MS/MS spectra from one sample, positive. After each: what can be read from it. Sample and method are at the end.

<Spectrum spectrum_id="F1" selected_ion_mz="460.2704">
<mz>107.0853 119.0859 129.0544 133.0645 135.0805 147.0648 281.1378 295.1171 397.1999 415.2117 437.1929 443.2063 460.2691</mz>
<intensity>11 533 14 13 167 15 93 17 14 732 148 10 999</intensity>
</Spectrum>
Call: Best ion formula, uncertain: C26H38NO6+. Confidence 0.59. Retention 0.7 min.
Peak assignments: m/z 119.0859 C9H11+; m/z 135.0805 C9H11O+; m/z 281.1378 C15H21O5+; m/z 415.2117 C24H31O6+ (loss of C2H7N); m/z 460.2691 C26H38NO6+ (precursor)

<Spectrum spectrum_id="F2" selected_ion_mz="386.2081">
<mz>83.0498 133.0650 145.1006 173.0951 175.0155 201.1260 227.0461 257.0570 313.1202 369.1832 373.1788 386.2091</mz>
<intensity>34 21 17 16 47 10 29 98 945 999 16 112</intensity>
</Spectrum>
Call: Best ion formula, uncertain: C19H33NO5P+. Confidence 0.57. Retention 0.8 min.
Peak assignments: m/z 175.0155 C6H8O4P+; m/z 257.0570 C11H14O5P+; m/z 313.1202 C15H22O5P+ (loss of C4H11N); m/z 369.1832 C19H30O5P+ (loss of NH3); m/z 386.2091 C19H33NO5P+ (precursor)

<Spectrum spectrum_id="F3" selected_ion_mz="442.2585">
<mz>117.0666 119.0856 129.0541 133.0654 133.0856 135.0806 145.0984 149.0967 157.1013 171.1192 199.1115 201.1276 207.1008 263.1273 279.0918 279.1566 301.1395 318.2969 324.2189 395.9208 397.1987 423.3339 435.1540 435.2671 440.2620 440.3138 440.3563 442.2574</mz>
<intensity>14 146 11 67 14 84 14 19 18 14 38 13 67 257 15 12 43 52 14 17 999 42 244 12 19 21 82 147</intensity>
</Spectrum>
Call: Ranked ion formulas (unconfirmed): C26H36NO5+, score 0.62. If C26H36NO5+: main product ions: 397.1987 C24H29O5+, 263.1273 C15H19O4+, 207.1008 C12H15O3+, 135.0806 C9H11O+, 133.0654 C9H9O+, 119.0856 C9H11+. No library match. Retention 1.2 min.

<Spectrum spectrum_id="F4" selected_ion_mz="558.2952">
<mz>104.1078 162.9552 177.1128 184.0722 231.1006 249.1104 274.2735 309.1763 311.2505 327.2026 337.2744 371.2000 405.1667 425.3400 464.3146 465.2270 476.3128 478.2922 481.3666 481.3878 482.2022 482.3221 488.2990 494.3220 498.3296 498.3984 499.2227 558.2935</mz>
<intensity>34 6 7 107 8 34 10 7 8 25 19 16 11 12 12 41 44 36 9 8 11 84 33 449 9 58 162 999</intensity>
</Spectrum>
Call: Best ion formula, uncertain: C26H50KNO7P+. This ion alone may not settle the call. Confidence 0.50. Retention 1.3 min.
Peak assignments: m/z 104.1078 C5H14NO+; m/z 184.0722 C9H12O4+•; m/z 337.2744 C21H37O3+; m/z 499.2227 C23H41KO7P+ (loss of C3H9N); m/z 558.2935 C26H50KNO7P+ (precursor)

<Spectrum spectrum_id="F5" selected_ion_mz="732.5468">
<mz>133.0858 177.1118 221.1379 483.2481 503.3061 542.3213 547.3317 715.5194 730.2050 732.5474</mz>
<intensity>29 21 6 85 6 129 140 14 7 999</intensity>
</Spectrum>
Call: Best ion formula, uncertain: C36H78NO13+. Retention 1.4 min.

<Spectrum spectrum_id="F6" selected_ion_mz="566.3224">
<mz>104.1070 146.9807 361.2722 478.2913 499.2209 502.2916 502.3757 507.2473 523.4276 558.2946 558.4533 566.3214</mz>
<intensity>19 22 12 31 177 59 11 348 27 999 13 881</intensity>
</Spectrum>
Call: Ion formula C28H50NNaO7P+; adduct and structure open. Retention 1.5 min.

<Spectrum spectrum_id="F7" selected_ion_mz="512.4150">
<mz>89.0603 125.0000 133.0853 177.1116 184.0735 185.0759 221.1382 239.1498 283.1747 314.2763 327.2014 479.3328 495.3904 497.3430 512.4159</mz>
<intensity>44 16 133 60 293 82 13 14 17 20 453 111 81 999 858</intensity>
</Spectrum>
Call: Likely formula C26H54O8 ([M+NH4]+, ion C26H58NO8+). Retention 1.6 min.

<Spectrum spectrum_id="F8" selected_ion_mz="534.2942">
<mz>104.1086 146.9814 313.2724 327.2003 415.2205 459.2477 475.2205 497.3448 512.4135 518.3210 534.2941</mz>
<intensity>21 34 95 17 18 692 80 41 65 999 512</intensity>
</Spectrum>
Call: Best ion formula, uncertain: C24H50KNO7P+. A better scan would help confirm this. Retention 1.6 min.

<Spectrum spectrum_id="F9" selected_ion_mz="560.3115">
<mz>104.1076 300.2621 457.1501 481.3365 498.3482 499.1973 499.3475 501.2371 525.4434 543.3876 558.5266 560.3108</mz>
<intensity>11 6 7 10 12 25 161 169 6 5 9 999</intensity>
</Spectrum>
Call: Ion formula C26H52KNO7P+; adduct and structure open. This ion alone may not settle the call. Retention 1.8 min.

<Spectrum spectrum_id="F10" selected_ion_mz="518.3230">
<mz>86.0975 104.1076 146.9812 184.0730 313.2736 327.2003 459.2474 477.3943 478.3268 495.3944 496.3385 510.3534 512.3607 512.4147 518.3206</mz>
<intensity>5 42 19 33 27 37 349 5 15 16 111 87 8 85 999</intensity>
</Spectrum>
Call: Probably LPC 16:0, C24H50NO7P, as [M+Na]+. Confidence 0.73. Retention 1.8 min.
Peak assignments: m/z 104.1076 C5H14NO+; m/z 146.9812 C2H5NaO4P+; m/z 313.2736 C19H37O3+; m/z 459.2474 C21H41NaO7P+ (loss of C3H9N); m/z 518.3206 C24H50NNaO7P+ (precursor)

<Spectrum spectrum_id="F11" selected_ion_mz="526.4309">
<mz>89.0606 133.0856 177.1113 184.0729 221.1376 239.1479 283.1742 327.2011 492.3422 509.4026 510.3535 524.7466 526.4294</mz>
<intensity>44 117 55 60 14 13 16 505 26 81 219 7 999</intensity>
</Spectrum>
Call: Likely formula C27H56O8 ([M+NH4]+, ion C27H60NO8+). Likely class: Organooxygen compounds. Confidence 0.88. Retention 2.0 min.
Peak assignments: m/z 184.0729 C9H12O4+•; m/z 327.2011 C14H31O8+; m/z 509.4026 C27H57O8+ (loss of NH3); m/z 526.4294 C27H60NO8+ (precursor)

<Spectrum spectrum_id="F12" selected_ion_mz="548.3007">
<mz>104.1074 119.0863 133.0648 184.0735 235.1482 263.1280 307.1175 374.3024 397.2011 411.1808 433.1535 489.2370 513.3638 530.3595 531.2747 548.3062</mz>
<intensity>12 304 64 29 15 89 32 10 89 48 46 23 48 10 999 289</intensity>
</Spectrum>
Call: Likely formula C33H38O6 ([M+NH4]+, ion C33H42NO6+). Confidence 0.90. Retention 2.1 min.
Peak assignments: m/z 119.0863 C9H11+; m/z 133.0648 C9H9O+; m/z 263.1280 C15H19O4+; m/z 397.2011 C24H29O5+; m/z 411.1808 C24H27O6+; m/z 531.2747 C33H39O6+ (loss of NH3); m/z 548.3062 C33H42NO6+ (precursor)

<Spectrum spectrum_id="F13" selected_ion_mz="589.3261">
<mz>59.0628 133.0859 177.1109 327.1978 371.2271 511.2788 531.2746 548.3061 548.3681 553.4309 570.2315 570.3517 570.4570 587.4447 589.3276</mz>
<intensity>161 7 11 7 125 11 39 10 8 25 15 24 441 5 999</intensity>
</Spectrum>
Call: Best ion formula, uncertain: C35H45N2O6+. This ion alone may not settle the call. Retention 2.1 min.

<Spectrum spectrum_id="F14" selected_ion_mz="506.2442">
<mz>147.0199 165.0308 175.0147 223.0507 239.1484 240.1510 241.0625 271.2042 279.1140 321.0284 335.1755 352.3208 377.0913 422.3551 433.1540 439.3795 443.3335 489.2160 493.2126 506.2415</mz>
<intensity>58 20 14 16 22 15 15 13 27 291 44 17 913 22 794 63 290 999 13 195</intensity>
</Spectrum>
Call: Likely formula C23H38O7P2 ([M+NH4]+, ion C23H42NO7P2+). Confidence 0.81. Retention 2.1 min.
Peak assignments: m/z 147.0199 C5H8O3P+; m/z 321.0284 C11H15O7P2+; m/z 377.0913 C15H23O7P2+; m/z 433.1540 C19H31O7P2+ (loss of C4H11N); m/z 489.2160 C23H39O7P2+ (loss of NH3); m/z 506.2415 C23H42NO7P2+ (precursor)
Possible structures for C23H38O7P2 [M+NH4]+ (probability): CC(C)(C)c1cc(C(C)(C)C)c(OP2OCC3(CO2)COP(=O)(O)OC3)c(C(C)(C)C)c1 (in silico) (18%); none of these (82%)

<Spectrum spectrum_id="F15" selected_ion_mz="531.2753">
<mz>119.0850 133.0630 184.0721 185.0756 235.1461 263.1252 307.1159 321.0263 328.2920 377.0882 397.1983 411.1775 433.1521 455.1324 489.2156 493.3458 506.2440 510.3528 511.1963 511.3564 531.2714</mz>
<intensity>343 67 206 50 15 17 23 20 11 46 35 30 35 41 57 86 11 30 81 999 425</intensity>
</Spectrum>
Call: Best ion formula, uncertain: C33H39O6+. This ion alone may not settle the call. Retention 2.1 min.

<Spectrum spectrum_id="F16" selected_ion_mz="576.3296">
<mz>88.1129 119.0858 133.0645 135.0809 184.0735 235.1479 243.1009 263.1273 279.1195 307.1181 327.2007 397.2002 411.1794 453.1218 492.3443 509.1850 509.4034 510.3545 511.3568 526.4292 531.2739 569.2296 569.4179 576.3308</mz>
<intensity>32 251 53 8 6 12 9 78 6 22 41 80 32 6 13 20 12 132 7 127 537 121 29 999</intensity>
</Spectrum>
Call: Mass differences fit C2H7N to 531.2739. By mass alone: 119.0858 C9H11+, 88.1129 C5H14N+. Ranked ion formulas (unconfirmed): C28H51NO9P+, score 0.47. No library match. Retention 2.2 min.

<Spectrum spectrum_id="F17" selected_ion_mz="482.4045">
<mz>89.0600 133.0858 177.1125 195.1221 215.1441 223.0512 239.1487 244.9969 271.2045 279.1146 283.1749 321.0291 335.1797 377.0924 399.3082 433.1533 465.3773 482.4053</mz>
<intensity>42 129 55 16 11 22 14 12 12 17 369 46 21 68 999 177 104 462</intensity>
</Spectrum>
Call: Ion formula C25H56NO7+; adduct and structure open. A better scan would help confirm this. Much of the strong signal is not assigned to this ion. Retention 2.2 min.

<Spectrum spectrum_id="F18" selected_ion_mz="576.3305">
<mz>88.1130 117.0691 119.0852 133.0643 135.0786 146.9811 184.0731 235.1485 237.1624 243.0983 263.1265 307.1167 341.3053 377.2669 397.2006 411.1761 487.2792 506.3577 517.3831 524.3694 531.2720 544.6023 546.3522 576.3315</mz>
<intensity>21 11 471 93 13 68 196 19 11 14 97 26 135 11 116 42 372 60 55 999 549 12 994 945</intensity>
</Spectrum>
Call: Mass differences fit C2H7N to 531.2720. By mass alone: 119.0852 C9H11+. No formula scored well. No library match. Retention 2.3 min.

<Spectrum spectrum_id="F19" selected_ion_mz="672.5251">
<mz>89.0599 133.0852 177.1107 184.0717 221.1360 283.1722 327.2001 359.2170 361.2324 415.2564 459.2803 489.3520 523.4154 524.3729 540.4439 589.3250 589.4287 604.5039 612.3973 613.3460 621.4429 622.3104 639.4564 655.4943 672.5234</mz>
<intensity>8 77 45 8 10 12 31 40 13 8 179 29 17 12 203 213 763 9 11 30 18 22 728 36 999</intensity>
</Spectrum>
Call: Best ion formula, uncertain: C34H74NO11+. A better scan would help confirm this. Much of the strong signal is not assigned to this ion. Retention 2.4 min.

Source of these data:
Species: Homo sapiens
Material: plasma
Study: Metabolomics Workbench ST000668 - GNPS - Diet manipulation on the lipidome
